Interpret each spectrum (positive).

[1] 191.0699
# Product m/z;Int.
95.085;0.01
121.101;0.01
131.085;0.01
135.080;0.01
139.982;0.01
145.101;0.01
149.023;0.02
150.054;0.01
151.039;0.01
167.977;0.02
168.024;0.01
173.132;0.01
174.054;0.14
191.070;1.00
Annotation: Tentative composition C11H11O3+. A better scan would help confirm this. RT 6.5 min.

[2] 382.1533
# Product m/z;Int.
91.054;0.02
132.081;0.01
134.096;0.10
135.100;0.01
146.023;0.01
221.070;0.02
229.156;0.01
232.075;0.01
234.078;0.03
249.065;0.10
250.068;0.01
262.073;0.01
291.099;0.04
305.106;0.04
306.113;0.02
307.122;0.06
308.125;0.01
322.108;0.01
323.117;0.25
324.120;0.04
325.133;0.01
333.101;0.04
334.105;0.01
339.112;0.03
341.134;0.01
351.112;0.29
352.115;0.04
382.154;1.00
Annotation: [M+H]+ of C24H19N3O2, probably Benzomalvin-A, CN1C(=O)c2ccccc2-n2c(nc3ccccc3c2=O)C1Cc1ccccc1. Class: Pyrimidodiazepines. Estimated probability 0.87. RT 5.7 min.
Ranked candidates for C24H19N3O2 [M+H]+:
- Benzomalvin-A, CN1C(=O)c2ccccc2-n2c(nc3ccccc3c2=O)C1Cc1ccccc1: 0.87
- other: 0.13
Peaks:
- 91.054: C7H7+ benzyl/tropylium
- 134.096: C9H12N+
- 221.070: C14H9N2O+
- 249.065: C15H9N2O2+
- 291.099: C17H13N3O2+•
- 305.106: C22H13N2+ (loss of C2H7NO2)
- 307.122: C22H15N2+ (loss of C2H5NO2)
- 323.117: C22H15N2O+ (loss of C2H5NO)
- 333.101: C23H13N2O+ (loss of CH7NO)
- 339.112: C22H15N2O2+ (loss of C2H5N)
- 351.112: C23H15N2O2+ (loss of CH5N)
- 382.154: precursor

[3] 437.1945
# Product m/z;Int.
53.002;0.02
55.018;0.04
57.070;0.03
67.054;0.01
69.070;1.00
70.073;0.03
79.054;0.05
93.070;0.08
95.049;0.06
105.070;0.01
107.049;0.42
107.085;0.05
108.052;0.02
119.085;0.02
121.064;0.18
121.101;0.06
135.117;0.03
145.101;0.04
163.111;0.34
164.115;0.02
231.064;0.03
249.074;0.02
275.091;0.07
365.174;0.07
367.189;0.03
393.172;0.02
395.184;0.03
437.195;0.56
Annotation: Tentative composition C26H29O6+. Estimated probability 0.56. RT 6.5 min.
Peaks:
- 69.070: C5H9+
- 79.054: C6H7+
- 93.070: C7H9+
- 95.049: C6H7O+
- 107.049: C7H7O+
- 107.085: C8H11+
- 121.064: C8H9O+
- 121.101: C9H13+
- 145.101: C11H13+
- 163.111: C11H15O+
- 275.091: C15H15O5+
- 365.174: C23H25O4+ (loss of C3H4O2)
- 437.195: precursor

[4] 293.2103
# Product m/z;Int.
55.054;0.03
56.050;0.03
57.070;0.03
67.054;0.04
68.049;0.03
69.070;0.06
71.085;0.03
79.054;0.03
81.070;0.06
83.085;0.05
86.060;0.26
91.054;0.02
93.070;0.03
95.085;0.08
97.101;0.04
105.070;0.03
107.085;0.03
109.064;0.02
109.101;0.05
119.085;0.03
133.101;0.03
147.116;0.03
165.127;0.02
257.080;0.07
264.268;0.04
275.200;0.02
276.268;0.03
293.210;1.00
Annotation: The ion is C18H29O3+. Estimated probability 0.99. RT 6.1 min.
Peaks:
- 55.054: C4H7+
- 57.070: C4H9+
- 67.054: C5H7+
- 69.070: C5H9+
- 71.085: C5H11+
- 79.054: C6H7+
- 81.070: C6H9+
- 83.085: C6H11+
- 91.054: C7H7+
- 93.070: C7H9+
- 95.085: C7H11+
- 97.101: C7H13+
- 105.070: C8H9+
- 107.085: C8H11+
- 109.064: C7H9O+
- 109.101: C8H13+
- 119.085: C9H11+
- 133.101: C10H13+
- 147.116: C11H15+
- 165.127: C11H17O+
- 275.200: C18H27O2+ (loss of H2O)
- 293.210: precursor

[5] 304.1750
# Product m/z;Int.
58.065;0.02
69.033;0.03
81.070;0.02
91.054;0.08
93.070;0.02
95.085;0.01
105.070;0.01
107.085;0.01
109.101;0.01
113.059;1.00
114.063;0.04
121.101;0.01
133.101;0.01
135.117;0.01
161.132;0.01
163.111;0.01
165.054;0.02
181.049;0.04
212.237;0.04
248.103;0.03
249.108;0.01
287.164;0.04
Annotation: Tentatively C=C(C)C(=O)OCCOCCOCCOC(=O)C(=C)C or a related isomer (C14H22O6, [M+NH4]+). Class: Carboxylic acids and derivatives. Estimated probability 0.52. RT 6.5 min.
Ranked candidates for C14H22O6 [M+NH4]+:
- C=C(C)C(=O)OCCOCCOCCOC(=O)C(=C)C: 0.43
- other: 0.57
Peaks:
- 91.054: C7H7+
- 113.059: C6H9O2+

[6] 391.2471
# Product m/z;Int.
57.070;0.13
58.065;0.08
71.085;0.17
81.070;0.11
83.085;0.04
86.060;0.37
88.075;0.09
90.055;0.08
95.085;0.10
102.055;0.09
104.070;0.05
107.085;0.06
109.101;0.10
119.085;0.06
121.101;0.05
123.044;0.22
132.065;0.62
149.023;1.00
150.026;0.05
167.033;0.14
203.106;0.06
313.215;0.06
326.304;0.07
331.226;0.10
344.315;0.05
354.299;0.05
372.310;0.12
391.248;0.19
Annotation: Ion C23H35O5+, likely [M+H]+ of C23H34O5; structure open. Estimated probability 0.81. RT 6.0 min.
Peaks:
- 57.070: C4H9+
- 71.085: C5H11+
- 81.070: C6H9+
- 83.085: C6H11+
- 95.085: C7H11+
- 107.085: C8H11+
- 109.101: C8H13+
- 119.085: C9H11+
- 121.101: C9H13+
- 123.044: C7H7O2+
- 149.023: C8H5O3+
- 167.033: C8H7O4+
- 203.106: C13H15O2+
- 313.215: C21H29O2+ (loss of C2H6O3)
- 331.226: C21H31O3+ (loss of C2H4O2)
- 391.248: precursor

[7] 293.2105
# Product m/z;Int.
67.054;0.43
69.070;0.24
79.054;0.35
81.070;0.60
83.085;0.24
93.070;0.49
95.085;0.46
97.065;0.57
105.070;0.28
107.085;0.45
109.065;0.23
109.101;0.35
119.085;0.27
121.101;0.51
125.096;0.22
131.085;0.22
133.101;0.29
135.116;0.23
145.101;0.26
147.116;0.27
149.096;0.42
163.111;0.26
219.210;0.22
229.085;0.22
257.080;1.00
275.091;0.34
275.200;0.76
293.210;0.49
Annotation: The ion is C18H29O3+. Estimated probability 1.00. RT 6.4 min.
Peaks:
- 67.054: C5H7+
- 69.070: C5H9+
- 79.054: C6H7+
- 81.070: C6H9+
- 83.085: C6H11+
- 93.070: C7H9+
- 95.085: C7H11+
- 97.065: C6H9O+
- 105.070: C8H9+
- 107.085: C8H11+
- 109.065: C7H9O+
- 109.101: C8H13+
- 119.085: C9H11+
- 121.101: C9H13+
- 125.096: C8H13O+
- 131.085: C10H11+
- 133.101: C10H13+
- 135.116: C10H15+
- 145.101: C11H13+
- 147.116: C11H15+
- 149.096: C10H13O+
- 163.111: C11H15O+
- 219.210: C16H27+ (loss of C2H2O3)
- 275.200: C18H27O2+ (loss of H2O)
- 293.210: precursor

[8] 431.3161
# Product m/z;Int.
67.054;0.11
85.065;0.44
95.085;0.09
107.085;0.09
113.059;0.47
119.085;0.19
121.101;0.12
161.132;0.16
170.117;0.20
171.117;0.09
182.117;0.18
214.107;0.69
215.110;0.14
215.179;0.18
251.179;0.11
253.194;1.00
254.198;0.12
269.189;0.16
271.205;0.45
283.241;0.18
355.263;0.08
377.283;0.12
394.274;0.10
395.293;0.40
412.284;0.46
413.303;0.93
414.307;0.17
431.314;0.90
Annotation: Tentative composition C27H43O4+. Class: Steroids and steroid derivatives. Possibly formed in the source. Estimated probability 0.81. RT 6.1 min.
Peaks:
- 67.054: C5H7+
- 85.065: C5H9O+
- 95.085: C7H11+
- 107.085: C8H11+
- 113.059: C6H9O2+
- 119.085: C9H11+
- 121.101: C9H13+
- 161.132: C12H17+
- 171.117: C13H15+
- 215.179: C16H23+
- 253.194: C19H25+
- 269.189: C19H25O+
- 271.205: C19H27O+
- 283.241: C21H31+
- 355.263: C24H35O2+ (loss of C3H8O2)
- 377.283: C27H37O+ (loss of 3 H2O)
- 395.293: C27H39O2+ (loss of 2 H2O)
- 413.303: C27H41O3+ (loss of H2O)
- 431.314: precursor

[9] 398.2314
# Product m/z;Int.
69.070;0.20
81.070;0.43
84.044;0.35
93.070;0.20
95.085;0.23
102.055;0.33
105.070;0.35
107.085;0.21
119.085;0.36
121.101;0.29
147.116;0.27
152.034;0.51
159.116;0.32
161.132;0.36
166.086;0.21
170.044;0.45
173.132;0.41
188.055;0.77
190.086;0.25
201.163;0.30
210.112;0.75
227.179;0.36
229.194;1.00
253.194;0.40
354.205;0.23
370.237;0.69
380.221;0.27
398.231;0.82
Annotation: Ion C24H32NO4+, likely [M+H]+ of C24H31NO4; structure open. Class: Pyrrolines. Estimated probability 0.88. RT 6.0 min.
Ranked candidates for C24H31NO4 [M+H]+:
- Altercrasin E, CC=CC1C=C2C=CC3CC(C)CCC3C2(C)C(=O)C12C(=O)NC(C(C)O)C2=O: 0.15
- CC=CC=CC1C=CC2CC(C)C=CC2C1(C)C(O)=C1C(=O)NC(C(C)O)C1=O (in silico): 0.10
- other: 0.75
Peaks:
- 69.070: C5H9+
- 81.070: C6H9+
- 84.044: C4H6NO+
- 93.070: C7H9+
- 95.085: C7H11+
- 102.055: C4H8NO2+
- 105.070: C8H9+
- 107.085: C8H11+
- 119.085: C9H11+
- 121.101: C9H13+
- 147.116: C11H15+
- 152.034: C7H6NO3+
- 159.116: C12H15+
- 161.132: C12H17+
- 166.086: C9H12NO2+
- 170.044: C7H8NO4+
- 173.132: C13H17+
- 190.086: C11H12NO2+
- 201.163: C15H21+
- 210.112: C11H16NO3+
- 227.179: C17H23+
- 229.194: C17H25+
- 253.194: C19H25+
- 354.205: C22H28NO3+ (loss of C2H4O)
- 370.237: C23H32NO3+ (loss of CO)
- 380.221: C24H30NO3+ (loss of H2O)
- 398.231: precursor

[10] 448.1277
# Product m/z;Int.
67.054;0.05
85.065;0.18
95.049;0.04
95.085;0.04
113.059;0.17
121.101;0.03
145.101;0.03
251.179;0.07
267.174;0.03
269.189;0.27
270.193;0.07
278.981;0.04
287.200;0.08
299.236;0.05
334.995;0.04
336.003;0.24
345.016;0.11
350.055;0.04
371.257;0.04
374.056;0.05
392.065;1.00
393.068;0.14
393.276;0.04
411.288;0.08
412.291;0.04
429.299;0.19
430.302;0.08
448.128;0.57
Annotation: Neutral losses: C4H8 to 392.065. By mass alone: 113.059 C6H9O2+, 85.065 C5H9O+, 67.054 C5H7+. Candidate ion formulas, none certain: C18H28NO8P2+, score 0.26. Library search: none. RT 6.2 min.

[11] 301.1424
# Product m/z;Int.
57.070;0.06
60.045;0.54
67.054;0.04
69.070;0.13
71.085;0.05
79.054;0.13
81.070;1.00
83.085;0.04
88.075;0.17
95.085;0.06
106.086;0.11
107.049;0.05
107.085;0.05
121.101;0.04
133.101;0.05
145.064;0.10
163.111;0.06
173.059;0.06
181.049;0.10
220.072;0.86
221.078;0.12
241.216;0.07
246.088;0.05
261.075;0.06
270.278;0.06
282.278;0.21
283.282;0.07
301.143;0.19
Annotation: Ion C18H21O4+, likely [M+H]+ of C18H20O4; structure open. A better scan would help confirm this. Estimated probability 0.75. RT 6.0 min.
Peaks:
- 57.070: C4H9+
- 67.054: C5H7+
- 69.070: C5H9+
- 71.085: C5H11+
- 79.054: C6H7+
- 81.070: C6H9+
- 83.085: C6H11+
- 95.085: C7H11+
- 107.049: C7H7O+
- 107.085: C8H11+
- 121.101: C9H13+
- 133.101: C10H13+
- 145.064: C10H9O+
- 163.111: C11H15O+
- 173.059: C11H9O2+
- 181.049: C9H9O4+
- 220.072: C12H12O4+•
- 301.143: precursor

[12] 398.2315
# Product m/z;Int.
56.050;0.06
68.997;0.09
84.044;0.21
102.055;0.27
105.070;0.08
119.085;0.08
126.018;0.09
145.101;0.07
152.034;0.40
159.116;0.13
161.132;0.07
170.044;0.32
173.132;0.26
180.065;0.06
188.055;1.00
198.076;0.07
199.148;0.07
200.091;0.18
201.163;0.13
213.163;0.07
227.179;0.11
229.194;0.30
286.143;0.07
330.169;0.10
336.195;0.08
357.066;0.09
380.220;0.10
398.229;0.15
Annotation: Ion C24H32NO4+, likely [M+H]+ of C24H31NO4; structure open. Class: Pyrrolines. Estimated probability 0.94. RT 6.7 min.
Ranked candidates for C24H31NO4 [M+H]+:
- Altercrasin E, CC=CC1C=C2C=CC3CC(C)CCC3C2(C)C(=O)C12C(=O)NC(C(C)O)C2=O: 0.15
- CC=CC=CC1C=CC2CC(C)C=CC2C1(C)C(O)=C1C(=O)NC(C(C)O)C1=O (in silico): 0.10
- other: 0.75
Peaks:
- 56.050: C3H6N+
- 68.997: C3HO2+
- 84.044: C4H6NO+
- 102.055: C4H8NO2+
- 105.070: C8H9+
- 119.085: C9H11+
- 126.018: C5H4NO3+
- 145.101: C11H13+
- 152.034: C7H6NO3+
- 159.116: C12H15+
- 161.132: C12H17+
- 170.044: C7H8NO4+
- 173.132: C13H17+
- 180.065: C9H10NO3+
- 198.076: C9H12NO4+
- 199.148: C15H19+
- 200.091: C9H14NO4+
- 201.163: C15H21+
- 213.163: C16H21+
- 227.179: C17H23+
- 229.194: C17H25+
- 286.143: C17H20NO3+
- 330.169: C19H24NO4+ (loss of C5H8)
- 336.195: C22H26NO2+ (loss of C2H6O2)
- 398.229: precursor

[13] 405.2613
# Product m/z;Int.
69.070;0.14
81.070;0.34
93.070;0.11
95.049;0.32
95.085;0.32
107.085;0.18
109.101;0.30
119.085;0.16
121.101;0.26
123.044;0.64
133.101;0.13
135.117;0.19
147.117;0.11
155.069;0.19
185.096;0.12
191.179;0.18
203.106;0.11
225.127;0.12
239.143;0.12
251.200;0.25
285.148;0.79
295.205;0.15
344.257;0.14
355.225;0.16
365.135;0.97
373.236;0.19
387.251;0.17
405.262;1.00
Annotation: The ion is C24H37O5+. Class: Prenol lipids. A better scan would help confirm this. Estimated probability 0.91. RT 6.8 min.
Peaks:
- 69.070: C5H9+
- 81.070: C6H9+
- 93.070: C7H9+
- 95.049: C6H7O+
- 95.085: C7H11+
- 107.085: C8H11+
- 109.101: C8H13+
- 119.085: C9H11+
- 121.101: C9H13+
- 123.044: C7H7O2+
- 133.101: C10H13+
- 135.117: C10H15+
- 147.117: C11H15+
- 155.069: C8H11O3+
- 185.096: C13H13O+
- 191.179: C14H23+
- 203.106: C13H15O2+
- 251.200: C16H27O2+
- 295.205: C21H27O+
- 355.225: C23H31O3+ (loss of CH6O2)
- 373.236: C23H33O4+ (loss of CH4O)
- 387.251: C24H35O4+ (loss of H2O)
- 405.262: precursor

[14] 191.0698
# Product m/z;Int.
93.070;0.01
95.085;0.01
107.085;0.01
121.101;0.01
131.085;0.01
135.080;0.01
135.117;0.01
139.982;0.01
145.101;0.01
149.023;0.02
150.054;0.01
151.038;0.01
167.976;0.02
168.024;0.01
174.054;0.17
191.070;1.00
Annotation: Reads as calcium adduct ion (CaC5H15N2O3+). Estimated probability 0.57. RT 6.0 min.

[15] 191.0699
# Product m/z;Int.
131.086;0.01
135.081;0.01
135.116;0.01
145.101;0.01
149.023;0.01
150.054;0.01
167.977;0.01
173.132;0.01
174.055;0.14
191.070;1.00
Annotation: Tentative composition C11H11O3+. A better scan would help confirm this. RT 6.6 min.

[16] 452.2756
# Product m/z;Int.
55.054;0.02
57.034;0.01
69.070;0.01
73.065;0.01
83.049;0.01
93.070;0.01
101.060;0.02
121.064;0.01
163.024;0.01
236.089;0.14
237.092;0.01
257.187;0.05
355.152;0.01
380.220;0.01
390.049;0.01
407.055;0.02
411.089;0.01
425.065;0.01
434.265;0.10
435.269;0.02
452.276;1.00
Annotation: Tentatively Antibiotic PF 1052, CCC(C)C1C(=O)C(=C(O)C2C3C(C)CC(C)CC3C=CC2C2(C)OC2C)C(=O)N1C or a related isomer (C26H39NO4, [M+Na]+). Estimated probability 0.66. RT 6.6 min.
Ranked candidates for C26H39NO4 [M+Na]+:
- Antibiotic PF 1052, CCC(C)C1C(=O)C(=C(O)C2C3C(C)CC(C)CC3C=CC2C2(C)OC2C)C(=O)N1C: 0.66
- C=C(C(C)O)C1C=CC2CC(C)CC(C)C2C1C(O)=C1C(=O)C(C(C)CC)N(C)C1=O: 0.07
- CC1=CC2CC(C)CC(C)C2C(C(=O)C2=C(O)C(C(C)C)N(C)C2=O)C1C1(C)OC1C: 0.06
- other: 0.21
Peaks:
- 55.054: C4H7+
- 57.034: C3H5O+
- 69.070: C5H9+
- 73.065: C4H9O+
- 83.049: C5H7O+
- 93.070: C7H9+
- 101.060: C5H9O2+
- 121.064: C8H9O+
- 236.089: C10H15NNaO4+
- 257.187: C16H26NaO+
- 434.265: C26H37NNaO3+ (loss of H2O)
- 452.276: precursor

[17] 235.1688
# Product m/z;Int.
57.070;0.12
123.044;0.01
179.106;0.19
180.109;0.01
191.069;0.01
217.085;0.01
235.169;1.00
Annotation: [M+H]+ of C15H22O2, probably 3,5-Ditert-butyl-4-hydroxybenzaldehyde, CC(C)(C)c1cc(C=O)cc(C(C)(C)C)c1O. Estimated probability 0.88. RT 6.5 min.
Ranked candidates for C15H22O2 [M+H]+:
- 3,5-Ditert-butyl-4-hydroxybenzaldehyde, CC(C)(C)c1cc(C=O)cc(C(C)(C)C)c1O: 0.88
- 3,5-Di-tert-butylsalicylaldehyde, CC(C)(C)c1cc(C=O)c(O)c(C(C)(C)C)c1: 0.06
- other: 0.06
Peaks:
- 57.070: C4H9+
- 123.044: C7H7O2+
- 179.106: C11H15O2+ (loss of C4H8)
- 235.169: precursor

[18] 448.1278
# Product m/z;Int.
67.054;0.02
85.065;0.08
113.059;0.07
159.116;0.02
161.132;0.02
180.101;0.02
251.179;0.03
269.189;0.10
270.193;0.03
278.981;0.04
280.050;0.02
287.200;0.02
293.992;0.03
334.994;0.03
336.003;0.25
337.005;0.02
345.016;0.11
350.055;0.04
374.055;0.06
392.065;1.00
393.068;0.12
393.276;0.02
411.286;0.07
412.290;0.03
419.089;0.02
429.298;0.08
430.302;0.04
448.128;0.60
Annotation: Reads as metal adduct ion. Estimated probability 0.50. RT 5.9 min.

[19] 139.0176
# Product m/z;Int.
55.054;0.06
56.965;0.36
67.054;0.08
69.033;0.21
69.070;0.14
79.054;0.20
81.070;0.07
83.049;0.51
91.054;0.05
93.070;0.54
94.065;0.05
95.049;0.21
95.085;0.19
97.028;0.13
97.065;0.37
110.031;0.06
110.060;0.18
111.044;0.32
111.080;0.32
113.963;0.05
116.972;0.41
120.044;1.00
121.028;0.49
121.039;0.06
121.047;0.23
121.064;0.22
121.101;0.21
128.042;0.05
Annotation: Reads as calcium adduct ion (CaC4H7N2O+). A better scan would help confirm this. Estimated probability 0.77. RT 6.8 min.

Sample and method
MS platform: Q Exactive
This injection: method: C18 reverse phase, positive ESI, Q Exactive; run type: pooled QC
Study: Chemical and Genetic Fungal Diversity
